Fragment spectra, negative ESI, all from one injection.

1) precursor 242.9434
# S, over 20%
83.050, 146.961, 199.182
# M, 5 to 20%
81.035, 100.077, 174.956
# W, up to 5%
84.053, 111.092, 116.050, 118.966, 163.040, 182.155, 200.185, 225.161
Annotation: No confident formula. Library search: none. Collision energy 30.

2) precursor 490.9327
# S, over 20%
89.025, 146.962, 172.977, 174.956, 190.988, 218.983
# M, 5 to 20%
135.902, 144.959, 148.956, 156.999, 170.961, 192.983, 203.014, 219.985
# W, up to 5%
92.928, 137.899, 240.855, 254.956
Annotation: Likely inorganic or metal-containing ion. Collision energy 50.

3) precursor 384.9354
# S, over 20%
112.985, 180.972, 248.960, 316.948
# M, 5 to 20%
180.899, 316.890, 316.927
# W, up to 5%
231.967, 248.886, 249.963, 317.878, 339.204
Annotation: Reads as salt cluster ion (C6O6F9Na2-). Collision energy 10.

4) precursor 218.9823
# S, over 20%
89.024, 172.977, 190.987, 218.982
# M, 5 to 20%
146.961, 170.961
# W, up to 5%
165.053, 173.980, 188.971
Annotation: Likely inorganic or metal-containing ion. Collision energy 20.

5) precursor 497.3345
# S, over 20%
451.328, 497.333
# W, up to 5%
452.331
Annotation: The ion is C25H45N4O6-. This scan alone may not settle the call. Collision energy 10.
Peak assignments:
  451.328 = C24H43N4O4-
  497.333 = C25H45N4O6- (precursor)

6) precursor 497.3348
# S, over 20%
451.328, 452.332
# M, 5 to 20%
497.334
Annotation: Best ion formula, uncertain: C25H45N4O6-. Collision energy 20.
Peak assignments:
  451.328 = C24H43N4O4-
  497.334 = C25H45N4O6- (precursor)

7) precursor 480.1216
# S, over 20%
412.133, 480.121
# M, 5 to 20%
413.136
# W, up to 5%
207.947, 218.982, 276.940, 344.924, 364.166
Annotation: Best ion formula, uncertain: C22H23N3NaO6S-. This ion alone may not settle the call. Collision energy 20.
Peak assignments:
  412.133 = C21H22N3O4S-
  480.121 = C22H23N3NaO6S- (precursor)

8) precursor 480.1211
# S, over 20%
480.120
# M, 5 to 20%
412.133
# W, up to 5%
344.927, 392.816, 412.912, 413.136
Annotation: C22H23N3NaO6S-; most likely C21H23N3O4S as [M-H+HCOONa]-. No structure assigned. This ion alone may not settle the call. Collision energy 10.
Peak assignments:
  412.133 = C21H22N3O4S-
  480.120 = C22H23N3NaO6S- (precursor)

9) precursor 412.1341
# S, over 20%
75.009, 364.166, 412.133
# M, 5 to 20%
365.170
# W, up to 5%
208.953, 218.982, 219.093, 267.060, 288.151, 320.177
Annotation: C21H22N3O4S-; most likely C21H23N3O4S as [M-H]-. No structure assigned. This scan alone may not settle the call. Collision energy 30.
Peak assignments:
  75.009 = C2H3O3-
  364.166 = C21H22N3O3-
  412.133 = C21H22N3O4S- (precursor)

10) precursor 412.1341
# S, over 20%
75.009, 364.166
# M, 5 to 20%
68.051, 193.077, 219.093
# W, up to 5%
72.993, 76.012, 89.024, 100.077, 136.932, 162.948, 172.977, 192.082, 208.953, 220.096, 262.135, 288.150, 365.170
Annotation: C21H22N3O4S-; most likely C21H23N3O4S as [M-H]-. No structure assigned. Likely class: Benzothiazepines. Collision energy 50.
Structure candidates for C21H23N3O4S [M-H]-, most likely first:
  11% O=C(O)COCCN1CCN(C2=Nc3ccccc3S(=O)c3ccccc32)CC1 (in silico)
  89% none of these
Peak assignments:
  68.051 = C4H6N-
  72.993 = C2HO3-
  75.009 = C2H3O3-
  193.077 = C13H9N2-
  219.093 = C15H11N2-
  364.166 = C21H22N3O3-

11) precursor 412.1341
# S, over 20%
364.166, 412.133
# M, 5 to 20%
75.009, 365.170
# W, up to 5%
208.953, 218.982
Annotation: C21H22N3O4S-; most likely C21H23N3O4S as [M-H]-. No structure assigned. This scan alone may not settle the call. Collision energy 25.
Peak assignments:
  75.009 = C2H3O3-
  364.166 = C21H22N3O3-
  412.133 = C21H22N3O4S- (precursor)

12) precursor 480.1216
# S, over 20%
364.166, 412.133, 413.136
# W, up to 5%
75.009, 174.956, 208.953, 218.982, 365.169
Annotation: Best ion formula, uncertain: C22H23N3NaO6S-. This ion alone may not settle the call. Collision energy 30.
Peak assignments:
  75.009 = C2H3O3-
  364.166 = C21H22N3O3-
  412.133 = C21H22N3O4S-

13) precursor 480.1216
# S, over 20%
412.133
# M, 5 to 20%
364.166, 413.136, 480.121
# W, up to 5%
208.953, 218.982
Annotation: Best ion formula, uncertain: C22H23N3NaO6S-. This ion alone may not settle the call. Collision energy 25.
Peak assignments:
  364.166 = C21H22N3O3-
  412.133 = C21H22N3O4S-
  480.121 = C22H23N3NaO6S- (precursor)

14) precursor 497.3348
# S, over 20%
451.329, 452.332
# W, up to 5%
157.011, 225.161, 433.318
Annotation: Best ion formula, uncertain: C25H45N4O6-. Collision energy 30.
Peak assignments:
  451.329 = C24H43N4O4-

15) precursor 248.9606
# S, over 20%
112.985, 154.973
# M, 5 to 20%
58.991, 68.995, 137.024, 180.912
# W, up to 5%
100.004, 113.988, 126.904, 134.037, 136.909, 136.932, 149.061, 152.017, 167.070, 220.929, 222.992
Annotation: Likely inorganic or metal-containing ion. Collision energy 25.

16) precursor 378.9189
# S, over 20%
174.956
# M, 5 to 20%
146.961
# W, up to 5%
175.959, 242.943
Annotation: Likely inorganic or metal-containing ion. Collision energy 30.

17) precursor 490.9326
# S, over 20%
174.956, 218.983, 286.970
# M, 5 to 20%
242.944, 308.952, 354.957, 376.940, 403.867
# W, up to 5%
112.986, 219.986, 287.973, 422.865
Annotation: Likely inorganic or metal-containing ion. Collision energy 20.

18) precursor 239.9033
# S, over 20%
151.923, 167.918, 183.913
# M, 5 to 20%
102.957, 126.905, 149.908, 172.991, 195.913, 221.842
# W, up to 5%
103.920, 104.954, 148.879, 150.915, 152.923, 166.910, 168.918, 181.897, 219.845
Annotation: Likely inorganic or metal-containing ion. Collision energy 20.

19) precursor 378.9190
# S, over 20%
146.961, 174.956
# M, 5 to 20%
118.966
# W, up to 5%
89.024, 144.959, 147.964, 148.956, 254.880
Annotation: Likely inorganic or metal-containing ion. Collision energy 50.

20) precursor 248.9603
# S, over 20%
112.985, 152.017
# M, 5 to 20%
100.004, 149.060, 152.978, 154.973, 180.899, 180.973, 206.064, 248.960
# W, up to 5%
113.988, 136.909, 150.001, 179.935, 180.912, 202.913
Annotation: Likely inorganic or metal-containing ion. This scan alone may not settle the call. Collision energy 10.

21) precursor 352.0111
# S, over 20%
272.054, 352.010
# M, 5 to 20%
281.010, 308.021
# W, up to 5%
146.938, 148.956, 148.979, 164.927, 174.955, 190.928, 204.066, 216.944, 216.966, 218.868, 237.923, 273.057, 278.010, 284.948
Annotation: C12H11NNaO8S-; most likely C12H13NO8S as [M+Na-2H]-. No structure assigned. This ion alone may not settle the call. Collision energy 20.
Peak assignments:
  174.955 = CH3O8S-
  204.066 = C11H10NO3-
  272.054 = C12H11NNaO5-
  278.010 = C10H9NNaO5S-
  281.010 = C10H10NaO6S-
  308.021 = C11H11NNaO6S-
  352.010 = C12H11NNaO8S- (precursor)

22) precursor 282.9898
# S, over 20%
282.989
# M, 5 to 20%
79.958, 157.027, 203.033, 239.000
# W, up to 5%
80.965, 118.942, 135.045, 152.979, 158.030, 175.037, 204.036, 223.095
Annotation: Neutral losses: CO2 to 239.000, SO3 to 203.033. No confident formula. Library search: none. Collision energy 25.

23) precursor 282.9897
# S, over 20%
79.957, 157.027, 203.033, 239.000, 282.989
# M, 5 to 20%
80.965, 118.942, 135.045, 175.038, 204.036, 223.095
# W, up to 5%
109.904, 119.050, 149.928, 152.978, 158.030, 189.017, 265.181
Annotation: Neutral losses: CO2 to 239.000, SO3 to 203.033. No confident formula. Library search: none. Collision energy 30.

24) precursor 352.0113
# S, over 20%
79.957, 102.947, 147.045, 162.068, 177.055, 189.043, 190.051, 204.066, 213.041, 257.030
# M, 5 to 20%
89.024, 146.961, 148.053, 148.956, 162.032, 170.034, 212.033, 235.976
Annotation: C12H11NNaO8S-; most likely C12H13NO8S as [M+Na-2H]-. No structure assigned. This ion alone may not settle the call. Collision energy 50.
Peak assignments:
  89.024 = C3H5O3-
  102.947 = NaO3S-
  147.045 = C9H7O2-
  162.068 = C10H10O2-•
  170.034 = C9H7NaO2-•
  177.055 = C10H9O3-
  189.043 = C10H7NO3-•
  190.051 = C10H8NO3-
  204.066 = C11H10NO3-
  212.033 = C10H7NNaO3-
  213.041 = C9H9O6-
  235.976 = C8H5NaO5S-•
  257.030 = C10H9O8-

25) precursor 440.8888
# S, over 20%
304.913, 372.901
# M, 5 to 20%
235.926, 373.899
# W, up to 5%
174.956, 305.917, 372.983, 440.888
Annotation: Likely inorganic or metal-containing ion. Collision energy 10.

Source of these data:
Study organism: Homo sapiens
Study: Recurrent unidentified spectra of human plasma (consensus spectra)
